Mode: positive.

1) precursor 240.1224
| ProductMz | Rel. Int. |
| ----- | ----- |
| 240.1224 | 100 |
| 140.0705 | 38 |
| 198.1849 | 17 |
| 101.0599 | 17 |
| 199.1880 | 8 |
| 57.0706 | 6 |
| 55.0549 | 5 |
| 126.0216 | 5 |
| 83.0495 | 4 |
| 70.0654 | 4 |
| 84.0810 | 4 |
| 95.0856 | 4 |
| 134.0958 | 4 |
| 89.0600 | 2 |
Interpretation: Likely formula C12H17NO4 ([M+H]+, ion C12H18NO4+). RT 401 s.
Peak assignments: 55.0549 = C4H7+; 57.0706 = C4H9+; 70.0654 = C4H8N+; 83.0495 = C5H7O+; 84.0810 = C5H10N+; 89.0600 = C4H9O2+; 95.0856 = C7H11+; 101.0599 = C5H9O2+; 134.0958 = C9H12N+; 140.0705 = C7H10NO2+; 240.1224 = C12H18NO4+ (precursor)

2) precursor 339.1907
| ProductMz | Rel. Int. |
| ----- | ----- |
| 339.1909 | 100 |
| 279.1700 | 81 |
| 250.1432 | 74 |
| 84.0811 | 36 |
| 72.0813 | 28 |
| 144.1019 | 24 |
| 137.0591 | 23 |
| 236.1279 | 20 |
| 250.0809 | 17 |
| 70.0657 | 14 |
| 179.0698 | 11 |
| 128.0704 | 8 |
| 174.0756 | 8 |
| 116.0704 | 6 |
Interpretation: Precursor loses C2H4O2 to 279.1700. By mass alone: 144.1019 C7H14NO2+, 128.0704 C6H10NO2+, 116.0704 C5H10NO2+, 84.0811 C5H10N+. Commonly read as 84.0811 (lysine or pipecolate immonium), though other structures fit. Candidate ion formulas, none certain: C17H27N2O5+, score 0.36. RT 403 s.

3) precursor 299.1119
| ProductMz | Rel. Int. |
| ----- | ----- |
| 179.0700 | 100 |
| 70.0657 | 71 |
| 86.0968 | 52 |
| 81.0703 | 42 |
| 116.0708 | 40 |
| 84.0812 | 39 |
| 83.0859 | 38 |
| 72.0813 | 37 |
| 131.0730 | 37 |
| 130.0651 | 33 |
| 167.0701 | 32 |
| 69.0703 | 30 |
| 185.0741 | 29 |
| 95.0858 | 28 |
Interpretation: Precursor loses C5H8O4 to 167.0701. By mass alone: 130.0651 C9H8N+, 116.0708 C5H10NO2+, 95.0858 C7H11+, 86.0968 C5H12N+, 84.0812 C5H10N+, 83.0859 C6H11+, 81.0703 C6H9+, 69.0703 C5H9+. Commonly read as 130.0651 (indole methylene), 86.0968 (leucine or isoleucine immonium), 84.0812 (lysine or pipecolate immonium), though other structures fit. RT 404 s.

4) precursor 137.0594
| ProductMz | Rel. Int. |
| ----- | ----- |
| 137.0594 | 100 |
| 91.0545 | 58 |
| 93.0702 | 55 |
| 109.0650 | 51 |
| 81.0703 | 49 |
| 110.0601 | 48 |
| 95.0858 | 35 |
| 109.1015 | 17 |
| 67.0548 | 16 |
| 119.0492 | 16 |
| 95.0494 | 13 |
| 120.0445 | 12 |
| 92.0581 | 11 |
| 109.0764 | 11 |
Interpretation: Precursor loses H2O to 119.0492, CO to 109.0650, CO2 to 93.0702, CH2O2 to 91.0545. Candidate ion formulas, none certain: C8H9O2+, score 0.94. If C8H9O2+: peaks explained: 119.0492 C8H7O+, 109.0650 C7H9O+, 95.0494 C6H7O+, 93.0702 C7H9+, 91.0545 C7H7+, 81.0703 C6H9+, 67.0548 C5H7+. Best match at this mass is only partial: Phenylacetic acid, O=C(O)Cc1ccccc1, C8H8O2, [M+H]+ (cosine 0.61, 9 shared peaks). RT 405 s.

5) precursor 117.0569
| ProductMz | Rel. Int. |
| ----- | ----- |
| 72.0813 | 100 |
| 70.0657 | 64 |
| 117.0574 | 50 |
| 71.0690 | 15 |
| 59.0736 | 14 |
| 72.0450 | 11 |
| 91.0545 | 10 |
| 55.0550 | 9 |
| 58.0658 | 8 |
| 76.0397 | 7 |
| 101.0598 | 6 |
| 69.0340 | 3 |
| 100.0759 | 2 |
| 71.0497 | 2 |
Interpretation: Unassigned. RT 406 s.

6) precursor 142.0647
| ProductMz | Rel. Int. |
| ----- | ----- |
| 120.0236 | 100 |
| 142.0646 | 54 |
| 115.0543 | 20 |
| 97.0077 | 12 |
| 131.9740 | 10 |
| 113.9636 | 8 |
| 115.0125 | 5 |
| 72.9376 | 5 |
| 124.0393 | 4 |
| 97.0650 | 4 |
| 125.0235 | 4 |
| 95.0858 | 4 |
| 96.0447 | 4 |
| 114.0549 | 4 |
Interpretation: Ion formula C10H8N+; adduct and structure open. Another ion of the same compound would help confirm this. RT 407 s.

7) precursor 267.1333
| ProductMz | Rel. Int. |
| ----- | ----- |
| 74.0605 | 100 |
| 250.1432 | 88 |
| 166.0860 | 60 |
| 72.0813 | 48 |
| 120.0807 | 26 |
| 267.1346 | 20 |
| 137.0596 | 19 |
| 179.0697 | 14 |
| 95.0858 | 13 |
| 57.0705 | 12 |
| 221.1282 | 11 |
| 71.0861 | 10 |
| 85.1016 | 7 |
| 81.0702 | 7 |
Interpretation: [M+H]+ of C13H18N2O4; probably H-Thr-Phe-OH, CC(O)C(N)C(=O)NC(Cc1ccccc1)C(=O)O or a near isomer. Class: Carboxylic acids and derivatives. RT 407 s.
Ranked candidates for C13H18N2O4 [M+H]+: H-Thr-Phe-OH, CC(O)C(N)C(=O)NC(Cc1ccccc1)C(=O)O 0.80; none of these 0.20
Peak assignments: 57.0705 = C4H9+; 71.0861 = C5H11+; 72.0813 = C4H10N+; 74.0605 = C3H8NO+; 81.0702 = C6H9+; 85.1016 = C6H13+; 95.0858 = C7H11+; 120.0807 = C8H10N+; 137.0596 = C8H9O2+; 166.0860 = C9H12NO2+; 179.0697 = C10H11O3+; 221.1282 = C12H17N2O2+; 267.1346 = C13H19N2O4+ (precursor)

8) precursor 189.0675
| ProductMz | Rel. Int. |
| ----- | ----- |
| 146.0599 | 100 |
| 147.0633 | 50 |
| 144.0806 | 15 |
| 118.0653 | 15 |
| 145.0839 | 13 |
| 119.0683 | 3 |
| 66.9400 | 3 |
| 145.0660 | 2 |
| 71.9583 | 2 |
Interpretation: By mass alone: 118.0653 C8H8N+. RT 407 s.

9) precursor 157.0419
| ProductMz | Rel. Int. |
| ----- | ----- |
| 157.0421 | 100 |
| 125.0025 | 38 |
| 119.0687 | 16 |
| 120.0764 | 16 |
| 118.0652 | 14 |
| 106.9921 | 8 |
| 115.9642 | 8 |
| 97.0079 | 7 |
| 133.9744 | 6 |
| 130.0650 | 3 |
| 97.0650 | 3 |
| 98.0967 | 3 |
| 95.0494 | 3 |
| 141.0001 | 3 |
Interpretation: By mass alone: 97.0650 C6H9O+, 95.0494 C6H7O+. RT 408 s.

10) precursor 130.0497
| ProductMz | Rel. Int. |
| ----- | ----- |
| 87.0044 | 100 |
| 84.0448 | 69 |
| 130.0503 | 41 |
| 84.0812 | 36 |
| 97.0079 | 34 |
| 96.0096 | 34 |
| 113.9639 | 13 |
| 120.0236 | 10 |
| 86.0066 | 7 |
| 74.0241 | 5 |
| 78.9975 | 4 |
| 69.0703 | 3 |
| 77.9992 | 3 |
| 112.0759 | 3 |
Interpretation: Likely formula C5H7NO3 ([M+H]+, ion C5H8NO3+). RT 408 s.

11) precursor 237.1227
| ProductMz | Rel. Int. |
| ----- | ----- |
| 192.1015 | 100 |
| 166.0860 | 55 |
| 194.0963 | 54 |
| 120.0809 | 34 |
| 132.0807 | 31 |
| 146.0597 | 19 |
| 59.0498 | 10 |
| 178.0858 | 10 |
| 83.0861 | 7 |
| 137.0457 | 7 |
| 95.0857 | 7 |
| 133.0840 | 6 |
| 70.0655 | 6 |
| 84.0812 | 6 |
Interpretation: Likely formula C12H16N2O3 ([M+H]+, ion C12H17N2O3+). RT 408 s.
Ranked candidates for C12H16N2O3 [M+H]+: Ala-phe, CC(N)C(=O)NC(Cc1ccccc1)C(=O)O 0.07; beta-Ala-Phe, NCCC(=O)NC(Cc1ccccc1)C(=O)O 0.03; none of these 0.90
Peak assignments: 59.0498 = C3H7O+; 70.0655 = C4H8N+; 83.0861 = C6H11+; 84.0812 = C5H10N+; 95.0857 = C7H11+; 120.0809 = C8H10N+; 132.0807 = C9H10N+; 146.0597 = C9H8NO+; 166.0860 = C9H12NO2+; 178.0858 = C10H12NO2+; 192.1015 = C11H14NO2+

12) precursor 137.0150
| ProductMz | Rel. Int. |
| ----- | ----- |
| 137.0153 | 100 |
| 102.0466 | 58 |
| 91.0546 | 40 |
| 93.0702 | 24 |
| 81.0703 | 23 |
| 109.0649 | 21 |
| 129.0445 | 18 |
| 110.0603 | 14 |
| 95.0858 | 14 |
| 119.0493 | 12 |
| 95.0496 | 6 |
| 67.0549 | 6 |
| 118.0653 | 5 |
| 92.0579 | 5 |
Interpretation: Ion formula C8H6Cl+; adduct and structure open. Another ion of the same compound would help confirm this. RT 408 s.

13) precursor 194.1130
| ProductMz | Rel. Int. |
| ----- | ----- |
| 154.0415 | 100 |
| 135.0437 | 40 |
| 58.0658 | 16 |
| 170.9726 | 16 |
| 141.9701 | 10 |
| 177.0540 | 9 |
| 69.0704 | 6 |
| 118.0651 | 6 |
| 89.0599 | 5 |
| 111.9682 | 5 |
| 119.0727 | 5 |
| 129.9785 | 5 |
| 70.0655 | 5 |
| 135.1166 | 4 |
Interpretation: By mass alone: 89.0599 C4H9O2+. RT 409 s.

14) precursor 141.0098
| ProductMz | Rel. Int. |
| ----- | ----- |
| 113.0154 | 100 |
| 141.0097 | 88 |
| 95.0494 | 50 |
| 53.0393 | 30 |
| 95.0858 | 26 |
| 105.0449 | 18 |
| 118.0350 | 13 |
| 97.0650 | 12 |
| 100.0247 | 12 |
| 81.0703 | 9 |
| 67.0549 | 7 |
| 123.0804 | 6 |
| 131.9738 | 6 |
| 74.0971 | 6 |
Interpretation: Likely formula C7H5ClO ([M+H]+, ion C7H6ClO+). RT 409 s.

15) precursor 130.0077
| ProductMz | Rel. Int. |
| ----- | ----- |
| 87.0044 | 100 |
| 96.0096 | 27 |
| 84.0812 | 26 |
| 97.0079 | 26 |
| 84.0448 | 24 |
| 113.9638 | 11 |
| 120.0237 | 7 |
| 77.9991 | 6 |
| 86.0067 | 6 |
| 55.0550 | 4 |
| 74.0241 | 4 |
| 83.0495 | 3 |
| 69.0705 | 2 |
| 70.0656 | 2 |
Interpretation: No confident match or formula. RT 409 s.

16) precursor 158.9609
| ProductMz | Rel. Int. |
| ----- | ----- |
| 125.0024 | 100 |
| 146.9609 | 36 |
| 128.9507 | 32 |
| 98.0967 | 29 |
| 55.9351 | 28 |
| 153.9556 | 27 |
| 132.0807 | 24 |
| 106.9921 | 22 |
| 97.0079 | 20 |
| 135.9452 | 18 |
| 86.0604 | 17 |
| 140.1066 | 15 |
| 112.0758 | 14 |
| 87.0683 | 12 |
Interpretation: Likely iron adduct ion: FeC3H5NO3+. RT 410 s.

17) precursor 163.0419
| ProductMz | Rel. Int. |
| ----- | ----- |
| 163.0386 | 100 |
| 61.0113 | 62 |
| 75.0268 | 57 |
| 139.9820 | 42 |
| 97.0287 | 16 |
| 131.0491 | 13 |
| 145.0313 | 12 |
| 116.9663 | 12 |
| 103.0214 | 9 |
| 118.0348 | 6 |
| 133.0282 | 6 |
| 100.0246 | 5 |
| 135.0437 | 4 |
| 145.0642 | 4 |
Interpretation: Precursor loses H2O to 145.0313, C2H4O2 to 103.0214. RT 410 s.

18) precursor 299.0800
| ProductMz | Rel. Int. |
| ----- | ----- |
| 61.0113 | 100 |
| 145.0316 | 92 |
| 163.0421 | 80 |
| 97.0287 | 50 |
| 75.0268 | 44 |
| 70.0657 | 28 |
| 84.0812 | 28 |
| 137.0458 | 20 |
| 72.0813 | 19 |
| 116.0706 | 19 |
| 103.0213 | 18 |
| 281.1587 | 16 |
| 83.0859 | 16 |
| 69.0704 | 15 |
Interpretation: [M+H]+ of C11H14N4O4S, probably 5'-Methylthioinosine, CSCC1OC(n2cnc3c(=O)[nH]cnc32)C(O)C1O. Class: 5'-deoxyribonucleosides. RT 410 s.
Ranked candidates for C11H14N4O4S [M+H]+: 5'-Methylthioinosine, CSCC1OC(n2cnc3c(=O)[nH]cnc32)C(O)C1O 0.74; none of these 0.26
Peak assignments: 61.0113 = C2H5S+; 69.0704 = C5H9+; 70.0657 = C4H8N+; 72.0813 = C4H10N+; 75.0268 = C3H7S+; 83.0859 = C6H11+; 84.0812 = C5H10N+; 97.0287 = C5H5O2+; 103.0213 = C4H7OS+; 116.0706 = C5H10NO2+; 137.0458 = C5H5N4O+ (piece *n1cnc2c(=O)[nH]cnc21); 145.0316 = C6H9O2S+; 163.0421 = C6H11O3S+ (piece *C1OC(CSC)C(O)C1O)

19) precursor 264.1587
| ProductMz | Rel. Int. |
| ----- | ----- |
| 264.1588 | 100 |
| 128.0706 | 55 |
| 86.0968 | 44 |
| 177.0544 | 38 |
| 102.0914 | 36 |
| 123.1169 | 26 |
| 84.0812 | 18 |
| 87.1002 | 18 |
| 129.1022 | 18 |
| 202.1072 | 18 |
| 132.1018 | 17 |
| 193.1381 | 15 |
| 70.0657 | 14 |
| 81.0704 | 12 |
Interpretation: Likely formula C15H21NO3 ([M+H]+, ion C15H22NO3+). RT 411 s.
Peak assignments: 70.0657 = C4H8N+; 81.0704 = C6H9+; 84.0812 = C5H10N+; 86.0968 = C5H12N+; 102.0914 = C5H12NO+; 123.1169 = C9H15+; 128.0706 = C6H10NO2+; 132.1018 = C6H14NO2+; 177.0544 = C10H9O3+; 264.1588 = C15H22NO3+ (precursor)

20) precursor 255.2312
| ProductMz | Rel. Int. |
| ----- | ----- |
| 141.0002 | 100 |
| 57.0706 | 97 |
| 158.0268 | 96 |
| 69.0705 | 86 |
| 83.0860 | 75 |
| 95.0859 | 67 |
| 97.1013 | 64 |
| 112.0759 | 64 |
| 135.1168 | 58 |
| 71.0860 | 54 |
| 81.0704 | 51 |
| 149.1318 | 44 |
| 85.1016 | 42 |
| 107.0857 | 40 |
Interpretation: By mass alone: 97.1013 C7H13+, 95.0859 C7H11+, 85.1016 C6H13+, 83.0860 C6H11+. RT 411 s.

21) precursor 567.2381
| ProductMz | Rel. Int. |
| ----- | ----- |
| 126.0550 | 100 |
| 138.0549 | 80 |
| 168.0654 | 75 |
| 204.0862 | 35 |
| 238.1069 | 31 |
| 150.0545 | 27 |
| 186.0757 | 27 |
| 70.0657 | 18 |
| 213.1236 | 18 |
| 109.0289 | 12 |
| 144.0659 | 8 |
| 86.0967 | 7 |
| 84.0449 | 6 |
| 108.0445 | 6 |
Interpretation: Likely formula C23H38N2O14 ([M+H]+, ion C23H39N2O14+). Class: Organooxygen compounds. RT 411 s.
Ranked candidates for C23H38N2O14 [M+H]+: CCCC(=O)OCC1OC(O)C(NC(C)=O)C(OC(C)C(=O)O)C1OC1OC(CO)C(O)C(O)C1NC(C)=O (in silico) 0.15; none of these 0.85
Peak assignments: 70.0657 = C4H8N+; 84.0449 = C4H6NO+; 86.0967 = C5H12N+; 108.0445 = C6H6NO+; 109.0289 = C6H5O2+; 126.0550 = C6H8NO2+; 138.0549 = C7H8NO2+; 144.0659 = C6H10NO3+; 150.0545 = C8H8NO2+; 168.0654 = C8H10NO3+; 186.0757 = C8H12NO4+; 204.0862 = C8H14NO5+; 213.1236 = C10H17N2O3+; 238.1069 = C12H16NO4+

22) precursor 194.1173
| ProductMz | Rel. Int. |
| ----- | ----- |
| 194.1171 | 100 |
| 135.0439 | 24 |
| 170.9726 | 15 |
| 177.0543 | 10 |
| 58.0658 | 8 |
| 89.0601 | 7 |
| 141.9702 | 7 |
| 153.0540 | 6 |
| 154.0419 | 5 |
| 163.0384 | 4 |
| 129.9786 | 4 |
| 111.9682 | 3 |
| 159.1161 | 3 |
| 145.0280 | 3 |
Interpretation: Likely formula C11H15NO2 ([M+H]+, ion C11H16NO2+). RT 411 s.

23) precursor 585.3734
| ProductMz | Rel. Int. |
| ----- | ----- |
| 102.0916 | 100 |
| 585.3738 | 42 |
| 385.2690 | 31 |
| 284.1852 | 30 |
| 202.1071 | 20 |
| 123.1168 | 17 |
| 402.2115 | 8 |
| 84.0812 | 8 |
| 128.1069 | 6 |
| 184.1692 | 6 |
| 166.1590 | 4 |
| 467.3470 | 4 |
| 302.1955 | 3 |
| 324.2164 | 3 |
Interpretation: Tentative composition C30H53N2O9+. RT 412 s.
Ranked candidates for C30H52N2O9 [M+H]+: CC1(C)CC(OC(=O)CCC(=O)OC2CC(C)(C)N(CCOC(=O)CCC(=O)O)C(C)(C)C2)CC(C)(C)N1CCO (in silico) 0.10; none of these 0.90
Peak assignments: 84.0812 = C5H10N+; 102.0916 = C5H12NO+; 123.1168 = C9H15+; 128.1069 = C7H14NO+; 166.1590 = C11H20N+; 184.1692 = C11H22NO+; 202.1071 = C9H16NO4+; 284.1852 = C15H26NO4+; 385.2690 = C20H37N2O5+; 402.2115 = C19H32NO8+; 585.3738 = C30H53N2O9+ (precursor)

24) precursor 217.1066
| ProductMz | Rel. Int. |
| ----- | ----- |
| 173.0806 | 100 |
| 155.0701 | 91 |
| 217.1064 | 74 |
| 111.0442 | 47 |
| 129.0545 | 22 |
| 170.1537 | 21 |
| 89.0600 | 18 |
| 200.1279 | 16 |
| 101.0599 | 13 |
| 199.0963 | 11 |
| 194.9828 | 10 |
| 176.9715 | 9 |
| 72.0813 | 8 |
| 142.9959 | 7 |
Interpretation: Tentatively Lactone G (AA-DEG), O=C1CCCCC(=O)OCCOCCO1 or a related isomer (C10H16O5, [M+H]+). RT 412 s.
Ranked candidates for C10H16O5 [M+H]+: Lactone G (AA-DEG), O=C1CCCCC(=O)OCCOCCO1 0.30; none of these 0.70
Peak assignments: 89.0600 = C4H9O2+; 101.0599 = C5H9O2+; 111.0442 = C6H7O2+; 129.0545 = C6H9O3+; 155.0701 = C8H11O3+; 173.0806 = C8H13O4+; 199.0963 = C10H15O4+; 217.1064 = C10H17O5+ (precursor)

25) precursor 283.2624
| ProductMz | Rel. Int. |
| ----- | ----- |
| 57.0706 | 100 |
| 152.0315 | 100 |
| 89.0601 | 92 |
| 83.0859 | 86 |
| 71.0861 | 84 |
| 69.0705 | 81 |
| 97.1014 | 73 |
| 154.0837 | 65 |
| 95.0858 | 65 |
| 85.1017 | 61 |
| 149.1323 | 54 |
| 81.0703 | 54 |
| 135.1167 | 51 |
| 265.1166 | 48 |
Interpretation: By mass alone: 97.1014 C7H13+, 95.0858 C7H11+, 89.0601 C4H9O2+, 83.0859 C6H11+, 81.0703 C6H9+. Commonly read as 89.0601 (polyethylene glycol unit), though other structures fit. RT 412 s.

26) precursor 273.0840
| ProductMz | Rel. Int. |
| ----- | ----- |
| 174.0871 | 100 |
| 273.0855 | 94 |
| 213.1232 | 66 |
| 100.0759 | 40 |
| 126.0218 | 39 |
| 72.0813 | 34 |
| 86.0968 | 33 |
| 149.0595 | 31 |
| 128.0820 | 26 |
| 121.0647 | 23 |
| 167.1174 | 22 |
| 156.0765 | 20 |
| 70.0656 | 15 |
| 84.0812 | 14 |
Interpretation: Ion formula C12H14N2NaO4+; adduct and structure open. Another ion of the same compound would help confirm this. RT 412 s.

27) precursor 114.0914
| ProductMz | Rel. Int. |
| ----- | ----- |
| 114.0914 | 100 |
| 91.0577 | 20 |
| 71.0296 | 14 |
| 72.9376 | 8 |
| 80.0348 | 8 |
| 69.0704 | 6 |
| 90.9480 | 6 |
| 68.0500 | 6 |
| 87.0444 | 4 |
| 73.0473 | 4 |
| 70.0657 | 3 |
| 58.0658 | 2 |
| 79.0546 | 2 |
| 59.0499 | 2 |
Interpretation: Likely formula C6H11NO ([M+H]+, ion C6H12NO+). RT 413 s.

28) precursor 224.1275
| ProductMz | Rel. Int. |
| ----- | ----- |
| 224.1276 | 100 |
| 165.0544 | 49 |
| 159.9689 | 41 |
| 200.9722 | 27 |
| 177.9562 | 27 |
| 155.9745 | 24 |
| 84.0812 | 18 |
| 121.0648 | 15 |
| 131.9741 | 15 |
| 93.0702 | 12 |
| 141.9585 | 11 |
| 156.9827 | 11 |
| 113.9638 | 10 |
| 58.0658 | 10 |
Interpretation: Tentative composition C12H18NO3+. RT 414 s.

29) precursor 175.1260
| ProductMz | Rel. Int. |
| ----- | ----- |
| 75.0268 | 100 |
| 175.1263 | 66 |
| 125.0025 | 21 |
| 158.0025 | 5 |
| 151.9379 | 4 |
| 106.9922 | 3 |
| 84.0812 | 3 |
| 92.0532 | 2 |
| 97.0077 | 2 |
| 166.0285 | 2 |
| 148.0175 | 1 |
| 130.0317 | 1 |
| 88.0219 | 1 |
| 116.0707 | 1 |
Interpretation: Likely formula C8H18N2S ([M+H]+, ion C8H19N2S+). RT 415 s.
Ranked candidates for C8H18N2S [M+H]+: N-(2-methylsulfanylethyl)piperidin-4-amine, CSCCNC1CCNCC1 0.39; none of these 0.61
Peak assignments: 75.0268 = C3H7S+; 175.1263 = C8H19N2S+ (precursor)

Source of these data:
Organism or sample type: Mus musculus
This injection: treatment: high-fat diet
Dataset: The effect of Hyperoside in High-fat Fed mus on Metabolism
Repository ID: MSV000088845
